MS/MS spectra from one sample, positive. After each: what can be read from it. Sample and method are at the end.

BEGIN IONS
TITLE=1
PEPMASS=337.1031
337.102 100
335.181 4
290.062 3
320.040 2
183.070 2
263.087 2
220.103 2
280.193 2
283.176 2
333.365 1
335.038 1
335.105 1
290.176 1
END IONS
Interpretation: Best ion formula, uncertain: C18H18NaO5+. Another ion of the same compound would help confirm this. RT 2.9 min.

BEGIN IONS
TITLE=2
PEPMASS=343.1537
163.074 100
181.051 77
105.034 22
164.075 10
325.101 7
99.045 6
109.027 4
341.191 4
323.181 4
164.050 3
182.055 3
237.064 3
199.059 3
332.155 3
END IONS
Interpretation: Best ion formula, uncertain: C20H23O5+. RT 2.9 min.
Peak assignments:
- m/z 181.051 C9H9O4+ loss of C11H14O
- m/z 163.074 C10H11O2+ loss of C10H12O3
- m/z 109.027 C6H5O2+
- m/z 105.034 C7H5O+
- m/z 99.045 C5H7O2+
Possible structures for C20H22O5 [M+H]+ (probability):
- Di(propylene glycol) dibenzoate, CC(COCC(C)OC(=O)c1ccccc1)OC(=O)c1ccccc1 0.12
- 2-(2-benzoyloxypropoxy)propyl benzoate, CC(COC(=O)c1ccccc1)OCC(C)OC(=O)c1ccccc1 0.07
- not listed 0.81

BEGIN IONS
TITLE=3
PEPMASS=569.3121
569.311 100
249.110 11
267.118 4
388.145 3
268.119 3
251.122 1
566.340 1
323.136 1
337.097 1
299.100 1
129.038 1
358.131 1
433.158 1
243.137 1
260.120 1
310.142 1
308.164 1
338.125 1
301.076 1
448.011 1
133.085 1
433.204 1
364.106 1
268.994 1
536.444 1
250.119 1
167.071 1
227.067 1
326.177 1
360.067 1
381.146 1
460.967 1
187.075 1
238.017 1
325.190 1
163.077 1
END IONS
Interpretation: Likely dodecaethylene glycol, OCCOCCOCCOCCOCCOCCOCCOCCOCCOCCOCCOCCO (C24H50O13, [M+Na]+). Another ion of the same compound would help confirm this. RT 2.9 min.
Peak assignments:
- m/z 569.311 C24H50NaO13+ precursor
- m/z 337.097 C9H21O13+
- m/z 301.076 C9H17O11+
- m/z 299.100 C10H19O10+
- m/z 187.075 C12H11O2+
- m/z 167.071 C9H11O3+
- m/z 163.077 C10H11O2+
- m/z 133.085 C6H13O3+

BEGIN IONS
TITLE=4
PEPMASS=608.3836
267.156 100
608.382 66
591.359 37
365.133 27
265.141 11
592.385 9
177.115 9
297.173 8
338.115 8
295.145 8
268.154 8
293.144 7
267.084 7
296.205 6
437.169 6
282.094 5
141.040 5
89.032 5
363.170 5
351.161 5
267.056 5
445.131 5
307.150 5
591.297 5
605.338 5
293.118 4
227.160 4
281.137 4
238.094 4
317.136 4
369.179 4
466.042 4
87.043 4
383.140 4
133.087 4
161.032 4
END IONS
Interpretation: Best ion formula, uncertain: C26H58NO14+. A better scan would help confirm this. Much of the strong signal is not assigned to this ion. RT 2.9 min.

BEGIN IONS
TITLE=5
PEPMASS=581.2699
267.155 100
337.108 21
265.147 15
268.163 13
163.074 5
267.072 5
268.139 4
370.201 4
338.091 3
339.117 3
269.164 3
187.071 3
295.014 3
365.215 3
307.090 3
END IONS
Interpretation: Best ion formula, uncertain: C31H42NaO9+. A better scan would help confirm this. RT 2.9 min.
Peak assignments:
- m/z 267.155 C13H24NaO4+
- m/z 267.072 C9H15O9+

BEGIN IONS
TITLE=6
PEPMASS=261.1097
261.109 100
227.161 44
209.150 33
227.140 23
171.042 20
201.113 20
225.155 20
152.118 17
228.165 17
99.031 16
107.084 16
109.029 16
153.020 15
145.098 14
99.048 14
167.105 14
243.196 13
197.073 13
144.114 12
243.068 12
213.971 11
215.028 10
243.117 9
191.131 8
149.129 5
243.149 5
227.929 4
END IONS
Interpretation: Best ion formula, uncertain: C13H18NaO4+. Another ion of the same compound would help confirm this. RT 2.9 min.

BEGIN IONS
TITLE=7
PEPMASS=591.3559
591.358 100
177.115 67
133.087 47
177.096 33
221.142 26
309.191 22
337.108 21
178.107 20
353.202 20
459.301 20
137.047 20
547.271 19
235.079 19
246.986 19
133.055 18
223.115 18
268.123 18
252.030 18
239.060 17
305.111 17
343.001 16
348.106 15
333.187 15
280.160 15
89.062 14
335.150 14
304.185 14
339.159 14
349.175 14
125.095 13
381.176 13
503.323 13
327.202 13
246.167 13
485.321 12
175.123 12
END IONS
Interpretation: The ion is C26H55O14+. A better scan would help confirm this. Much of the strong signal is not assigned to this ion. RT 2.9 min.

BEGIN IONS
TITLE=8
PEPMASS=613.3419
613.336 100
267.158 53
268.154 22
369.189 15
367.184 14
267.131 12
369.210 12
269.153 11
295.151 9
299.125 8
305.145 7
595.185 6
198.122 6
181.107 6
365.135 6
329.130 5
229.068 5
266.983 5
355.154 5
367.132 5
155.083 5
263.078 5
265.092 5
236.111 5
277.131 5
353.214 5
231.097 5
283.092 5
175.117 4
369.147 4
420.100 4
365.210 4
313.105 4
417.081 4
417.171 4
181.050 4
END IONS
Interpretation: Likely HO-PEG13-OH, OCCOCCOCCOCCOCCOCCOCCOCCOCCOCCOCCOCCOCCO (C26H54O14, [M+Na]+). Another ion of the same compound would help confirm this. RT 2.9 min.
Peak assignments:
- m/z 613.336 C26H54NaO14+ precursor
- m/z 369.210 C16H33O9+
- m/z 353.214 C16H33O8+
- m/z 277.131 C12H21O7+
- m/z 266.983 C3H7O14+
- m/z 263.078 C10H15O8+
- m/z 181.107 C7H17O5+
- m/z 181.050 C9H9O4+

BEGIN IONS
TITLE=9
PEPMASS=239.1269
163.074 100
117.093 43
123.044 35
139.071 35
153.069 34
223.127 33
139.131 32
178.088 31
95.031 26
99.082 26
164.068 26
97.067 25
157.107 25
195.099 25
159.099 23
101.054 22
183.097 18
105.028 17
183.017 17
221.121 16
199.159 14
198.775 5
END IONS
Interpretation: Best ion formula, uncertain: C13H19O4+. A better scan would help confirm this. Much of the strong signal is not assigned to this ion. RT 2.8 min.

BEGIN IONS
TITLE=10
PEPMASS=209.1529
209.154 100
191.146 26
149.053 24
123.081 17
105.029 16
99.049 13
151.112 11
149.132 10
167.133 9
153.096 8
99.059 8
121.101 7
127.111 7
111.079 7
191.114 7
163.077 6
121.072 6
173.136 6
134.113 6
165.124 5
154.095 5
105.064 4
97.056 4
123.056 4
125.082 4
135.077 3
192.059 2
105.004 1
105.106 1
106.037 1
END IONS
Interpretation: Ion C13H21O2+, likely [M+H]+ of C13H20O2; structure open. RT 3.0 min.

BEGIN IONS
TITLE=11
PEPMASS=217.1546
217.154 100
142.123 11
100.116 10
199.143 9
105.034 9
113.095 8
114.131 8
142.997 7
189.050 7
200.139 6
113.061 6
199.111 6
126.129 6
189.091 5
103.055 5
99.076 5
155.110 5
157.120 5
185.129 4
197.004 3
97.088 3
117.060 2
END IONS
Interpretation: Best ion formula, uncertain: C10H21N2O3+. This spectrum alone may not be enough to confirm it. RT 2.9 min.

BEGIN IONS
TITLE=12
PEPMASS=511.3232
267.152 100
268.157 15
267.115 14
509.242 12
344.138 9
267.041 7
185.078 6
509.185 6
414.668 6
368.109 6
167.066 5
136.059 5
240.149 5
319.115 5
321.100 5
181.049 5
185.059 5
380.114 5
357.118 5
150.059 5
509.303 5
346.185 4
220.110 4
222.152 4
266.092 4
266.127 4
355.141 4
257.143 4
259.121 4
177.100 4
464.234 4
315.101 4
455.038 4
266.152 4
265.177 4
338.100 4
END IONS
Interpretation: The ion is C26H48NaO8+. A better scan would help confirm this. Much of the strong signal is not assigned to this ion. RT 2.9 min.

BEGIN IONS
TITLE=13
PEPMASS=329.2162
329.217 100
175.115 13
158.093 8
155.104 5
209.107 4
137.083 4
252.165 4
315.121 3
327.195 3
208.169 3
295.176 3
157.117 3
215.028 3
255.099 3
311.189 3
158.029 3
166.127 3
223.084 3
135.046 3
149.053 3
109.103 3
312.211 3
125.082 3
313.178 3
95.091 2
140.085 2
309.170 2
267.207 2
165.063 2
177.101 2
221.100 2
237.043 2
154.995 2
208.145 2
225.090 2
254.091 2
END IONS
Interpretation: By mass alone: 109.103 C8H13+. No formula scored well. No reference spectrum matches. RT 2.8 min.

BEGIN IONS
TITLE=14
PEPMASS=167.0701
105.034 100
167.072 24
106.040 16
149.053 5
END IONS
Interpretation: Likely 2-Hydroxyethyl benzoate, O=C(OCCO)c1ccccc1 (C9H10O3, [M+H]+). RT 3.0 min.
Peak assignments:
- m/z 167.072 C9H11O3+ precursor
- m/z 105.034 C7H5O+ benzoyl
Possible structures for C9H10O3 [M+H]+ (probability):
- 2-Hydroxyethyl benzoate, O=C(OCCO)c1ccccc1 0.71
- not listed 0.29

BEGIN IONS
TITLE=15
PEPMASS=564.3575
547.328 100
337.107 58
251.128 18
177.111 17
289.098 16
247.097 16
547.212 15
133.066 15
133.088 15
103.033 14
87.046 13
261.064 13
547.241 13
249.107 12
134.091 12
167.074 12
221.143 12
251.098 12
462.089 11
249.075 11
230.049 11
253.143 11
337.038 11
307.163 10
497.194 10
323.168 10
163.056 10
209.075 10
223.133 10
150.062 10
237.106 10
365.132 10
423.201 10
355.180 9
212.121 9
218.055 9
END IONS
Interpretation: Likely dodecaethylene glycol, OCCOCCOCCOCCOCCOCCOCCOCCOCCOCCOCCOCCO (C24H50O13, [M+NH4]+). A better scan would help confirm this. RT 2.9 min.
Peak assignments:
- m/z 547.328 C24H51O13+ loss of NH3
- m/z 365.132 C11H25O13+ loss of C13H29N
- m/z 253.143 C14H21O4+
- m/z 251.128 C14H19O4+
- m/z 249.075 C13H13O5+
- m/z 247.097 C14H15O4+
- m/z 230.049 C5H12NO9+
- m/z 223.133 C13H19O3+
- m/z 177.111 C8H17O4+
- m/z 133.088 C6H13O3+
- m/z 133.066 C9H9O+
Possible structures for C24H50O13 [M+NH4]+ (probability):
- dodecaethylene glycol, OCCOCCOCCOCCOCCOCCOCCOCCOCCOCCOCCOCCO 0.77
- not listed 0.23

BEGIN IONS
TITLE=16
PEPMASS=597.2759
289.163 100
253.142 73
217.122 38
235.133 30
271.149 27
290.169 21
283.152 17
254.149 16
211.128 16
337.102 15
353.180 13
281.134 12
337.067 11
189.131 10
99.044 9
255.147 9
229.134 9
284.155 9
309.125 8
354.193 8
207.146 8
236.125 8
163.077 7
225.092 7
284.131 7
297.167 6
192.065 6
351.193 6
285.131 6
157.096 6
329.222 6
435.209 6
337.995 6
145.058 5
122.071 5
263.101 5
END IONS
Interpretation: Ion C26H45O15+, likely [M+H]+ of C26H44O15; structure open. RT 2.8 min.
Peak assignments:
- m/z 435.209 C16H35O13+ loss of C10H10O2
- m/z 353.180 C15H29O9+
- m/z 309.125 C23H17O+
- m/z 289.163 C14H25O6+
- m/z 285.131 C14H21O6+
- m/z 283.152 C15H23O5+
- m/z 281.134 C22H17+
- m/z 271.149 C21H19+
- m/z 253.142 C14H21O4+
- m/z 235.133 C14H19O3+
- m/z 225.092 C15H13O2+
- m/z 217.122 C14H17O2+
- m/z 163.077 C10H11O2+
- m/z 99.044 C5H7O2+

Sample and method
Sample origin: Homo sapiens
MS platform: maXis
Study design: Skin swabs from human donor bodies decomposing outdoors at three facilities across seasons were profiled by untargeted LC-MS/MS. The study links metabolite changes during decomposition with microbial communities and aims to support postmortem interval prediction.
Preparation in this study: Swabs extracted with 80% methanol containing sulfamethazine, sonicated, incubated, lyophilised; reverse-phase C18 LC-MS/MS on a maXis II QTOF, positive electrospray.
Extract: 80% methanol
Treatment: decomposition of donor body outdoors
Clinical group: deceased
Method: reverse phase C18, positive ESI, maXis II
Material: skin swab
Project: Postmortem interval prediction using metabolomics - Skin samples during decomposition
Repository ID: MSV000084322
